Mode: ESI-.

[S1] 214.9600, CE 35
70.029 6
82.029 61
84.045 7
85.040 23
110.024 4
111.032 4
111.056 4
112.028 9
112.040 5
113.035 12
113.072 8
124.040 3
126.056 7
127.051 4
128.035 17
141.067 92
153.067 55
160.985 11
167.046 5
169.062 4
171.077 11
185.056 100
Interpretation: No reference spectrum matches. Formula: undetermined. The spectrum may be mixed. Observed at 3.1 min.

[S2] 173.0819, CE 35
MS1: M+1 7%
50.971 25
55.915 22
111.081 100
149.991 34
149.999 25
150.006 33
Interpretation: [M-H]- of C8H14O4; best candidate, uncertain: Suberic acid, O=C(O)CCCCCCC(=O)O. Some main peaks are unassigned, so the spectrum may be mixed. Observed at 3.2 min.

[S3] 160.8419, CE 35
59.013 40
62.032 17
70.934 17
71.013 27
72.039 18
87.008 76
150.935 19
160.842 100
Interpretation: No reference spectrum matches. Formula: undetermined. Observed at 4.0 min.

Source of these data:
Sample origin: Vibrio cholerae
MS platform: Thermo Fusion Orbitrap
Sample: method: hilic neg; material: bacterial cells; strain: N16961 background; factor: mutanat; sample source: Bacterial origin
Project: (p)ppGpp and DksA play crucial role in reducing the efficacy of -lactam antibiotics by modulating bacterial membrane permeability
